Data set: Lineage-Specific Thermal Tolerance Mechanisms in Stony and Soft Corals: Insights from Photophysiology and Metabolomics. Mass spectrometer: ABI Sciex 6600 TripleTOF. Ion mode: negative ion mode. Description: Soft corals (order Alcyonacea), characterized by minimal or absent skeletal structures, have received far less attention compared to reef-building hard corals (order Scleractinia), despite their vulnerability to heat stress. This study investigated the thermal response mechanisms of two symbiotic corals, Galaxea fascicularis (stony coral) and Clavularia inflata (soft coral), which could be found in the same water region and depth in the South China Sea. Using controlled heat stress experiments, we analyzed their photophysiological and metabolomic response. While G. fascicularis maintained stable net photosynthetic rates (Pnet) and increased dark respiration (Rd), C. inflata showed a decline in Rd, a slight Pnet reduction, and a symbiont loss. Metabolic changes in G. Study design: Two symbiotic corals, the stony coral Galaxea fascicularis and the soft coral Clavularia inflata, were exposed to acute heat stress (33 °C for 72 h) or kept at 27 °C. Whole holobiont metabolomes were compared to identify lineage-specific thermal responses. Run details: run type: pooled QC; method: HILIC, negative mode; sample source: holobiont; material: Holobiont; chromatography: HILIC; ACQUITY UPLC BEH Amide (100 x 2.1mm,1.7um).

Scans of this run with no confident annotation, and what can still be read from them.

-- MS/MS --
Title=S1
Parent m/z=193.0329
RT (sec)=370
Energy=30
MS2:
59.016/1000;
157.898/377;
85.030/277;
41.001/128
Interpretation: Tentative composition C6H9O7-. Much of the strong signal is not assigned to this ion.

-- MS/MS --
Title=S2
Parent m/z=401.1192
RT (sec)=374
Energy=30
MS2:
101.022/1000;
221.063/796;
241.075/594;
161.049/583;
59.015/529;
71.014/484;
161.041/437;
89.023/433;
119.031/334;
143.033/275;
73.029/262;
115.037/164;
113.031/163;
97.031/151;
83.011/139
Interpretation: Small ions: 97.031 C5H5O2-, 89.023 C3H5O3-, 73.029 C3H5O2-, 71.014 C3H3O2-, 59.015 C2H3O2-. Commonly read as 89.023 (lactate), though other structures fit. Formula: undetermined. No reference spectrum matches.

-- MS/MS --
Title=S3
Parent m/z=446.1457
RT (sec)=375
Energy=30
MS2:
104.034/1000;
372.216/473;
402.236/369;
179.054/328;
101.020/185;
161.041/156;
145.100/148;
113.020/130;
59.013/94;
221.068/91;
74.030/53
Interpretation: Small ions: 104.034 C3H6NO3-, 59.013 C2H3O2-. Formula: undetermined. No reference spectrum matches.

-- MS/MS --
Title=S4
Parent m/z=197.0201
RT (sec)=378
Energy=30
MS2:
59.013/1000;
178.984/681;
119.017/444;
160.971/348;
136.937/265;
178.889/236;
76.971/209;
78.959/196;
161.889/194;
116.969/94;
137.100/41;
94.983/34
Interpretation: Tentative composition C6H10ClO5-. Another ion of the same compound would help confirm this. Much of the strong signal is not assigned to this ion.

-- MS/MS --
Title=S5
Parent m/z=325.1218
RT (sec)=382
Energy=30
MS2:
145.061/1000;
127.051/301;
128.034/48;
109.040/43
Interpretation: Losses from the precursor: C6H12O6 to 145.061. Tentative formulas, best first: C15H21N2O4S- (100% of fragment height). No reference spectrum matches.

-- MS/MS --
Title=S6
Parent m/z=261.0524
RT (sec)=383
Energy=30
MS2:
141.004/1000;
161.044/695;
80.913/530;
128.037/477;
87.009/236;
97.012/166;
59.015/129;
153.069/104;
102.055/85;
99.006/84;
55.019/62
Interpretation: Small ions: 102.055 C4H8NO2-, 87.009 C3H3O3-, 59.015 C2H3O2-, 55.019 C3H3O-. Formula: undetermined. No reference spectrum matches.

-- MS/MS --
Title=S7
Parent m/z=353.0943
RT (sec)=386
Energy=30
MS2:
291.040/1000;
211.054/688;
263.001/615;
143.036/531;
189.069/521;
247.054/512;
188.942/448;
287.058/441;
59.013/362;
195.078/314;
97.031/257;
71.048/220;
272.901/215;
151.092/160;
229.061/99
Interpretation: Small ions: 97.031 C5H5O2-, 59.013 C2H3O2-. Formula: undetermined. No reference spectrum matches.

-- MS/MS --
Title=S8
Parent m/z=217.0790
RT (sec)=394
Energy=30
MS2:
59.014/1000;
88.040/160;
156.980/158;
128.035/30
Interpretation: Small ions: 88.040 C3H6NO2-, 59.014 C2H3O2-. Formula: undetermined. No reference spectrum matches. The spectrum may be mixed.

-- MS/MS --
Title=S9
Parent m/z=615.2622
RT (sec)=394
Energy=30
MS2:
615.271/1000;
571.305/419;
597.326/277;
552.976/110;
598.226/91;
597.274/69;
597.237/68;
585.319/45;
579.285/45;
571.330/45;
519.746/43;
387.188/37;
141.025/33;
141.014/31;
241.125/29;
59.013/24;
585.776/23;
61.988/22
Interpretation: Small ions: 59.013 C2H3O2-. Formula: undetermined. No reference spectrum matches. The spectrum may be mixed.

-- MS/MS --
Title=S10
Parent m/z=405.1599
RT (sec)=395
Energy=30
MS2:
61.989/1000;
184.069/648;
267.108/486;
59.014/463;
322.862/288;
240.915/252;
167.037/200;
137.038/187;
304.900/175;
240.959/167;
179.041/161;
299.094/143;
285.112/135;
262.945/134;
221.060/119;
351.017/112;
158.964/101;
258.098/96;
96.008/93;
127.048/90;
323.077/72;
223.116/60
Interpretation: Small ions: 59.014 C2H3O2-. Tentative formulas, best first: C19H25N4O4S- (73% of fragment height). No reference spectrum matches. The spectrum may be mixed.

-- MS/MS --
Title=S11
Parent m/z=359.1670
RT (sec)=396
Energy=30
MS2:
201.135/1000 C8H17N4O2-;
329.158/961 C12H21N6O5- (CH2O lost);
287.137/914 C11H19N4O5- (C2H4N2O lost);
243.156/896 C9H19N6O2-;
173.102/727 C6H13N4O2-;
131.083/547 C5H11N2O2-;
226.130/216;
230.124/205 C8H16N5O3-;
359.164/191 C13H23N6O6- precursor;
144.113/180 C6H14N3O-;
269.123/170;
285.170/165 C11H21N6O3- (C2H2O3 lost);
155.044/151;
299.141/129;
188.099/126;
59.015/115 C2H3O2-;
243.141/112;
167.047/112 C7H7N2O3-;
312.131/97 C12H18N5O5- (CH5NO lost);
341.150/90;
213.099/76 C8H13N4O3-;
317.159/67 C11H21N6O5- (C2H2O lost)
Interpretation: Ion C13H23N6O6-, likely [M-H]- of C13H24N6O6; structure open. A better scan would help confirm this. (p = 0.92)

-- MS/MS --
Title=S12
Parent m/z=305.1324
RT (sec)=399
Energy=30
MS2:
128.034/1000 C5H6NO3-;
231.097/738 C9H15N2O5- (C3H6O2 lost);
102.054/673;
126.017/603;
59.014/470 C2H3O2-;
187.104/456;
114.018/455 C4H4NO3-;
215.064/400;
186.037/339;
99.044/314 C5H7O2-;
213.090/274 C9H13N2O4- (C3H8O3 lost);
112.040/263 C5H6NO2-;
143.121/247;
142.050/246 C6H8NO3-;
146.044/169;
71.013/153 C3H3O2-;
131.044/125;
143.033/102 C6H7O4-;
124.044/81;
169.094/79;
74.028/73;
197.055/68
Interpretation: Tentative composition C12H21N2O7-. Another ion of the same compound would help confirm this. (p = 0.69)

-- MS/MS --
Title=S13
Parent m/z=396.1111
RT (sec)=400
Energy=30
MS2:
113.024/1000 C5H5O3-;
59.014/542 C2H3O2-
Interpretation: Ion C14H22NO12-, likely [M-H]- of C14H23NO12; structure open. A better scan would help confirm this. (p = 0.84).
Possible structures for C14H23NO12 [M-H]- (probability): beta-GlcpA-(1->3)-GalpNAc, CC(=O)NC1C(O)OC(CO)C(O)C1OC1OC(C(=O)O)C(O)C(O)C1O 0.31 | CC(=O)NC(C=O)C(OC1OC(C(=O)O)C(O)C(O)C1O)C(O)C(O)CO 0.05 | not listed 0.64

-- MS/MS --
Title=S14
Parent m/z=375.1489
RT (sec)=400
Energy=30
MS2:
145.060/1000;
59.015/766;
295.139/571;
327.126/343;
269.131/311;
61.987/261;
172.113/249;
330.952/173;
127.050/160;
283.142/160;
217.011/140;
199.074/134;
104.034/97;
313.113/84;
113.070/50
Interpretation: Small ions: 145.060 C5H9N2O3-, 104.034 C3H6NO3-, 59.015 C2H3O2-. Tentative formulas, best first: C18H23N4O3S- (95% of fragment height). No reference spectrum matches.

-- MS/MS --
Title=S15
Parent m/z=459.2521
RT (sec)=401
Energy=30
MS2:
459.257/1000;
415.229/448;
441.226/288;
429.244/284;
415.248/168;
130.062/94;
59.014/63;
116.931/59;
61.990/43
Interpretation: Losses from the precursor: CH2O to 429.244. Small ions: 59.014 C2H3O2-. Formula: undetermined. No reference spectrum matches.

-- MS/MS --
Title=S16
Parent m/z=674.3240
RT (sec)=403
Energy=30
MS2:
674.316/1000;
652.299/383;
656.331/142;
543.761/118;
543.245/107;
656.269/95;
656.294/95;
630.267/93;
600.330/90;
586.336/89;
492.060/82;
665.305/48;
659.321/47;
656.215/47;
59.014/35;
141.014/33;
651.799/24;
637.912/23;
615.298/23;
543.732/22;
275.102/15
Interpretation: Losses from the precursor: C2H2O3 to 600.330. Small ions: 59.014 C2H3O2-. Formula: undetermined. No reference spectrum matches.

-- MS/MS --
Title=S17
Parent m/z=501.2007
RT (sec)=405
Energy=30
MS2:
501.204/1000 C18H29N8O9- precursor;
258.119/167;
484.179/109 C18H26N7O9- (NH3 lost);
370.130/78;
483.194/75 C18H27N8O8- (H2O lost);
355.135/70;
145.061/57 C5H9N2O3-;
353.110/56;
224.065/53;
242.076/46;
352.129/40;
227.075/39;
96.008/38 C4H2NO2-;
240.113/35;
273.119/35;
181.068/23;
126.021/20 C5H4NO3-;
338.103/20;
225.044/17;
128.032/16;
127.050/16 C5H7N2O2-;
256.094/15
Interpretation: [M-H]- of C18H30N8O9; a weak lead is NC(=O)CCC(NC(=O)C(CCC(N)=O)NC(=O)C(CC(N)=O)NC(=O)C(N)CC(N)=O)C(=O)O or something close to it. Likely class: Polypeptides. (p = 0.52).
Possible structures for C18H30N8O9 [M-H]- (probability): NC(=O)CCC(NC(=O)C(CCC(N)=O)NC(=O)C(CC(N)=O)NC(=O)C(N)CC(N)=O)C(=O)O 0.37 | not listed 0.63

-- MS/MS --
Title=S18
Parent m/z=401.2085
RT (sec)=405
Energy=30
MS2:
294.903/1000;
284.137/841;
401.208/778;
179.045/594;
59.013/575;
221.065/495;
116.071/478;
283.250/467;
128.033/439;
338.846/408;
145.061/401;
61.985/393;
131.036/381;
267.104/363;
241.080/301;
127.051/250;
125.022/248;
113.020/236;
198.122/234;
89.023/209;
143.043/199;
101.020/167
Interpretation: Small ions: 116.071 C5H10NO2-, 89.023 C3H5O3-, 59.013 C2H3O2-. Commonly read as 89.023 (lactate), though other structures fit. Formula: undetermined. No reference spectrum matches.

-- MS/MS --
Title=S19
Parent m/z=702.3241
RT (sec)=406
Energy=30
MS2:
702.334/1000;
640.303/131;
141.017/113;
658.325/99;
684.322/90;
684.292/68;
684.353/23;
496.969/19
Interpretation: Tentative formulas, best first: C33H52NO15- (84% of fragment height). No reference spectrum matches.

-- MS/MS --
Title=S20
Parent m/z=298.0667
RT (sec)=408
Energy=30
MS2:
78.958/1000 O3P-;
61.989/277;
208.034/242;
235.900/154
Interpretation: Tentative composition C9H17NO8P-. (p = 0.60)

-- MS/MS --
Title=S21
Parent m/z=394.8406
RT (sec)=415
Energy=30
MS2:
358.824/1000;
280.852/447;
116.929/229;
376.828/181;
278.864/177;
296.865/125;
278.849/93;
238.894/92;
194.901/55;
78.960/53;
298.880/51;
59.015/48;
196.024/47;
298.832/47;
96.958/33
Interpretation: Likely inorganic or metal-containing ion. (p = 0.80)

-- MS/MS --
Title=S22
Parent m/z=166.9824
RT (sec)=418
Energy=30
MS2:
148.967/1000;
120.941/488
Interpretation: Likely inorganic or metal-containing ion. (p = 0.80)
